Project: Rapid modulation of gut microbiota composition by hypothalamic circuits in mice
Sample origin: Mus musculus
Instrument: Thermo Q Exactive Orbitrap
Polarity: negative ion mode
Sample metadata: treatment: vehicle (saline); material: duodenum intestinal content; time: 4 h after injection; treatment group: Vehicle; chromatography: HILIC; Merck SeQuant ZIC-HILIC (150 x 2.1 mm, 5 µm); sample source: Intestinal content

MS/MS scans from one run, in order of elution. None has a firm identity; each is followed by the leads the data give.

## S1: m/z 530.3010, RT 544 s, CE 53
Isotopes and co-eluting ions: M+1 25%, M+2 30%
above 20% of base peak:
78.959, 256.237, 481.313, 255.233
A weak lead: LPC 16:0, C24H50NO7P, [M+Cl]-.
Fragment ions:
255.233: C16H31O2-

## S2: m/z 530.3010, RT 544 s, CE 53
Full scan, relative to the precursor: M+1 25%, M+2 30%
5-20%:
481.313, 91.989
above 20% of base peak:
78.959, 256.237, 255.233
A weak lead: LPC 16:0, C24H50NO7P, [M+Cl]-.
Fragment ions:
255.233: C16H31O2-

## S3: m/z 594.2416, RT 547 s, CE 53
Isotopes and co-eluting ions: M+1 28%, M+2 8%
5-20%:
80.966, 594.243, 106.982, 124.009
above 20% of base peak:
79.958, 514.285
C26H44NO10S2-; most likely C26H45NO10S2 as [M-H]-. No structure assigned.
Possible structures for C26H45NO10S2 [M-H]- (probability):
CC(CCC(=O)NCCS(=O)(=O)O)C1CCC2C3C(OS(=O)(=O)O)CC4CC(O)CCC4(C)C3CC(O)C12C, p=0.13
CC(CCC(=O)NCCS(=O)(=O)O)C1CCC2C3C(OS(=O)(=O)O)C(O)C4CC(O)CCC4(C)C3CCC12C, p=0.11
3-Sulfocholyltaurine, CC(CCC(=O)NCCS(=O)(=O)O)C1CCC2C3C(O)CC4CC(OS(=O)(=O)O)CCC4(C)C3CC(O)C12C, p=0.10
something else, p=0.66
Fragment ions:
594.243: C26H44NO10S2- precursor
514.285: C26H44NO7S- (SO3 lost)
80.966: HO3S-

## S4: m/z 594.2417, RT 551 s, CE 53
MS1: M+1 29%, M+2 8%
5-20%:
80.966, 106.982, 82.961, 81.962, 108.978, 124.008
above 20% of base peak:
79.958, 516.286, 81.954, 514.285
C26H44NO10S2-; most likely C26H45NO10S2 as [M-H]-. No structure assigned. Class: Steroids and steroid derivatives. This scan alone may not settle the call.
Possible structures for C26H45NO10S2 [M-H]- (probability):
3-Sulfocholyltaurine, CC(CCC(=O)NCCS(=O)(=O)O)C1CCC2C3C(O)CC4CC(OS(=O)(=O)O)CCC4(C)C3CC(O)C12C, p=0.06
CC(CCC(=O)NCCS(=O)(=O)O)C1CCC2C3C(OS(=O)(=O)O)C(O)C4CC(O)CCC4(C)C3CCC12C, p=0.05
something else, p=0.89
Fragment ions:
514.285: C26H44NO7S- (SO3 lost)
124.008: C2H6NO3S-
80.966: HO3S-

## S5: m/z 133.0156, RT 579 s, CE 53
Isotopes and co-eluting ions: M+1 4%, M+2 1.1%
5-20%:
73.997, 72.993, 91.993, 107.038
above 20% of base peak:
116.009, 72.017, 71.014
Tentative composition C5HN4O-. This scan alone may not settle the call. Some main peaks are unassigned, so the spectrum may be mixed.

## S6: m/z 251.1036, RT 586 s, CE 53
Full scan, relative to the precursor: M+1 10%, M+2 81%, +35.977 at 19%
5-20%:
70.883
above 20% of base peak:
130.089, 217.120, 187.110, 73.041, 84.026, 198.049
Tentative composition C12H15N2O4-. This scan alone may not settle the call. Some main peaks are unassigned, so the spectrum may be mixed.

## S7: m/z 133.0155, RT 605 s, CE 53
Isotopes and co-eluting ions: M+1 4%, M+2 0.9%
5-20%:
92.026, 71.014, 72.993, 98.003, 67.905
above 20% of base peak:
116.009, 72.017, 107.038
Tentative composition C5HN4O-. This scan alone may not settle the call. Some main peaks are unassigned, so the spectrum may be mixed.

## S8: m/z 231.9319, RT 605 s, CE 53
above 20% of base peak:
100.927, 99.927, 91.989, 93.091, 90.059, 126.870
Likely inorganic or metal-containing ion. This scan alone may not settle the call.

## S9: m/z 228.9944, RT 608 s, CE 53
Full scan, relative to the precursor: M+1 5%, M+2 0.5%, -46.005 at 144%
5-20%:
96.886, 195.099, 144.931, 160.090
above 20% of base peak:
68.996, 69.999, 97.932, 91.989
Composition C4H3F6O4-; not identified further. This scan alone may not settle the call. Some main peaks are unassigned, so the spectrum may be mixed.

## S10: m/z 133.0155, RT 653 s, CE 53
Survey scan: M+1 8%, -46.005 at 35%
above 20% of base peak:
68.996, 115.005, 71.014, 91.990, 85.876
Tentative composition C5HN4O-. This scan alone may not settle the call. Some main peaks are unassigned, so the spectrum may be mixed.

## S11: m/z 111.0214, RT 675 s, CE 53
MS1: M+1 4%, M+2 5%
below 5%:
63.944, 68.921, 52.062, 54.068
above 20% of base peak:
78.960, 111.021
Likely inorganic or metal-containing ion.

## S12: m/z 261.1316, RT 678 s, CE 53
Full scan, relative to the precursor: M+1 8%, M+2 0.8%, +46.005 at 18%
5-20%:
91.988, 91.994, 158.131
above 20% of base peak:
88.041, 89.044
Tentative composition C8H17N6O4-. This scan alone may not settle the call.
Fragment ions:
158.131: C7H16N3O- (CHN3O3 lost)
88.041: C3H6NO2- (C5H11N5O2 lost)

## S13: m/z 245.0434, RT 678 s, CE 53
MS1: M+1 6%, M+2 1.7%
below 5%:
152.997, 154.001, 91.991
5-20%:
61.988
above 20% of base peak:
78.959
Tentatively glycero-3-phospho-(1'-glycerol), O=P(O)(OCC(O)CO)OCC(O)CO (C6H15O8P, [M-H]-).
Possible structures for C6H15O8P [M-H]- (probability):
glycero-3-phospho-(1'-glycerol), O=P(O)(OCC(O)CO)OCC(O)CO, p=0.56
bis(1,3-dihydroxypropan-2-yl) hydrogen phosphate, O=P(O)(OC(CO)CO)OC(CO)CO, p=0.08
something else, p=0.36
Fragment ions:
152.997: C3H6O5P- (C3H8O3 lost)
78.959: O3P- (C6H14O5 lost)

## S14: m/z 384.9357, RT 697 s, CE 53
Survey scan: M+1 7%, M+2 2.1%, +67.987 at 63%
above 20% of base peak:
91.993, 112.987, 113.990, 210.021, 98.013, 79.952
Likely salt cluster ion: C6O6F9Na2-. This scan alone may not settle the call.

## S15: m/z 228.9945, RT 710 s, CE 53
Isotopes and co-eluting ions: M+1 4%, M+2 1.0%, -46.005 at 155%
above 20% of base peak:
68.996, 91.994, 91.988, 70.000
Composition C4H3F6O4-; not identified further. Class: Organooxygen compounds. This scan alone may not settle the call.
Fragment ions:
68.996: CF3- (C3H3F3O4 lost)

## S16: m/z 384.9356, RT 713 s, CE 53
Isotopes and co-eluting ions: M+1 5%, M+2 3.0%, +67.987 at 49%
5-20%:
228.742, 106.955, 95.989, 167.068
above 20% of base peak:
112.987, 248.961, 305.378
Likely inorganic or metal-containing ion.

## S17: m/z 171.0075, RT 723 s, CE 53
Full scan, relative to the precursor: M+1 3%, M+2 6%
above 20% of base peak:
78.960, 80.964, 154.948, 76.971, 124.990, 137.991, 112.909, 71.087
Likely inorganic or metal-containing ion.

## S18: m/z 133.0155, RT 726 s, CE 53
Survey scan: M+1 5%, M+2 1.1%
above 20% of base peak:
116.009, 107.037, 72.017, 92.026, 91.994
Tentative composition C5HN4O-. This scan alone may not settle the call. Some main peaks are unassigned, so the spectrum may be mixed.

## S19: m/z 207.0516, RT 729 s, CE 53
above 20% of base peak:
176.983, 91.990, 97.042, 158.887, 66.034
Tentative composition C7H11O7-. This scan alone may not settle the call. Some main peaks are unassigned, so the spectrum may be mixed. The spectrum may be mixed.

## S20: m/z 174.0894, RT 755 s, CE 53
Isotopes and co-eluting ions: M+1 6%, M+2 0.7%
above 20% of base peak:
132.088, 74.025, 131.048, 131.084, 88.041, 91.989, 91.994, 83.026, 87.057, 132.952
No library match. No confident formula. Neutral losses: HNCO to 131.084, C3H9NO2 to 83.026. Small ions: 74.025 C2H4NO2-. Possible markers: 74.025 (glycinate).

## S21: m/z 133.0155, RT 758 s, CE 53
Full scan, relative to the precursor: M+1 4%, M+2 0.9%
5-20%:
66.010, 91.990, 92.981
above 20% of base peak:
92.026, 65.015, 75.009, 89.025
Tentative composition C5HN4O-. Some main peaks are unassigned, so the spectrum may be mixed.

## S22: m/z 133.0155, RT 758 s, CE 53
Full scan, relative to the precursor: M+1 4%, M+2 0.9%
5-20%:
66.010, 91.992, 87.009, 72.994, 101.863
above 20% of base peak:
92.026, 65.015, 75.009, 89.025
Tentative composition C5HN4O-. Some main peaks are unassigned, so the spectrum may be mixed.

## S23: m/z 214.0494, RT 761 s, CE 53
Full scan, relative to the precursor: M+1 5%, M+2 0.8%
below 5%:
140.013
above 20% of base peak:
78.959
Likely glycerol-3-phosphoethanolamine, NCCOP(=O)(O)OCC(O)CO (C5H14NO6P, [M-H]-).
Possible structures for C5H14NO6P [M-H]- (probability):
glycerol-3-phosphoethanolamine, NCCOP(=O)(O)OCC(O)CO, p=0.74
something else, p=0.26
Fragment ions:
78.959: O3P- metaphosphate

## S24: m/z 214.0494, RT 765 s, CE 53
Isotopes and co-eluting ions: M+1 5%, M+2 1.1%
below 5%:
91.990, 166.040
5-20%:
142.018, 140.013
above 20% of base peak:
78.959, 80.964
Tentative composition C5H13NO6P-.
Fragment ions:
140.013: C2H7NO4P- (C3H6O2 lost)
78.959: O3P- (C5H13NO3 lost)

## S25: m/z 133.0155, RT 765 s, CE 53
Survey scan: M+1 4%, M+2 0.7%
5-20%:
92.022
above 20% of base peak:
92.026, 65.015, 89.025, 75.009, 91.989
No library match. No confident formula. Neutral losses: CO2 to 89.025. Small ions: 75.009 C2H3O3-.

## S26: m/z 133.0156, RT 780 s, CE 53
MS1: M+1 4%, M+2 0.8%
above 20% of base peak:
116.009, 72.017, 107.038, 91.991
Tentative composition C5HN4O-. This scan alone may not settle the call. Some main peaks are unassigned, so the spectrum may be mixed.

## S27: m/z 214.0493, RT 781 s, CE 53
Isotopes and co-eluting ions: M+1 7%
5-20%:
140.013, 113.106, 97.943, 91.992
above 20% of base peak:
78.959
Likely glycerol-3-phosphoethanolamine, NCCOP(=O)(O)OCC(O)CO (C5H14NO6P, [M-H]-).
Possible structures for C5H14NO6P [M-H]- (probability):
glycerol-3-phosphoethanolamine, NCCOP(=O)(O)OCC(O)CO, p=0.74
something else, p=0.26
Fragment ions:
78.959: O3P- metaphosphate

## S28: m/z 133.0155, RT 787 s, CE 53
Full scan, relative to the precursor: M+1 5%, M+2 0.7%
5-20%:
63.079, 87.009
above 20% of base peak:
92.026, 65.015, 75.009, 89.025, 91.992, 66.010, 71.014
Tentative composition C5HN4O-. Some main peaks are unassigned, so the spectrum may be mixed.

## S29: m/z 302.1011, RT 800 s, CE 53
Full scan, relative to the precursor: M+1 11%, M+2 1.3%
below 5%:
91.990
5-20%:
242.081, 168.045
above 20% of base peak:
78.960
Tentatively Glycero-3-phosphocholine, C[N+](C)(C)CCOP(=O)([O-])OCC(O)CO (C8H20NO6P, [M+HCOO]-).
Possible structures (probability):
Glycero-3-phosphocholine, C[N+](C)(C)CCOP(=O)([O-])OCC(O)CO as [M+HCOO]-, p=0.65
CN(C)CCOP(=O)(O)OCC(O)CO as [M+CH3COO]-, p=0.04
beta-glycerylphosphocholine, C[N+](C)(C)CCOP(=O)([O-])OC(CO)CO as [M+HCOO]-, p=0.03
something else, p=0.28
Fragment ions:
78.960: O3P-

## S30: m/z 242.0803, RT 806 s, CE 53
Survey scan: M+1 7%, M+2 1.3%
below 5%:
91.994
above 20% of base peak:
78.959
C7H17NO6P-; most likely C7H18NO6P as [M-H]-. No structure assigned. Class: Organic phosphoric acids and derivatives. This scan alone may not settle the call.
Possible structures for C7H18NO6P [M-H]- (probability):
CN(C)CCOP(=O)(O)OCC(O)CO, p=0.30
something else, p=0.70
Fragment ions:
78.959: O3P- (C7H17NO3 lost)

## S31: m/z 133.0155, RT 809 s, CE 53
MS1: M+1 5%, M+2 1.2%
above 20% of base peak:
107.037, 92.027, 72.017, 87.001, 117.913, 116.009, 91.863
Tentative composition C5HN4O-. This scan alone may not settle the call. Some main peaks are unassigned, so the spectrum may be mixed.

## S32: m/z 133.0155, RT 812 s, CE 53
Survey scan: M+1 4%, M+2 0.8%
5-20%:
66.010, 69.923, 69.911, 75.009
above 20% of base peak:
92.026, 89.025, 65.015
Tentative composition C5HN4O-. Some main peaks are unassigned, so the spectrum may be mixed.

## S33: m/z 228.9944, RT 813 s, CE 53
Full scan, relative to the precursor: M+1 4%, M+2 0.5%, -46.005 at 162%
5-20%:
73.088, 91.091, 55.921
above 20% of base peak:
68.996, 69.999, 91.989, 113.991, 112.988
Tentative composition C4H3F6O4-. This scan alone may not settle the call.

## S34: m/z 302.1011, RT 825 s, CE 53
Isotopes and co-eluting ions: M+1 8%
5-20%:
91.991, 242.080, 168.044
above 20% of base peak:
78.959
Tentatively Glycero-3-phosphocholine, C[N+](C)(C)CCOP(=O)([O-])OCC(O)CO (C8H20NO6P, [M+HCOO]-).
Possible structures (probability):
Glycero-3-phosphocholine, C[N+](C)(C)CCOP(=O)([O-])OCC(O)CO as [M+HCOO]-, p=0.65
CN(C)CCOP(=O)(O)OCC(O)CO as [M+CH3COO]-, p=0.04
beta-glycerylphosphocholine, C[N+](C)(C)CCOP(=O)([O-])OC(CO)CO as [M+HCOO]-, p=0.03
something else, p=0.28
Fragment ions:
242.080: C7H17NO6P- (C2H4O2 lost)
168.044: C4H11NO4P- (C5H10O4 lost)
78.959: O3P-
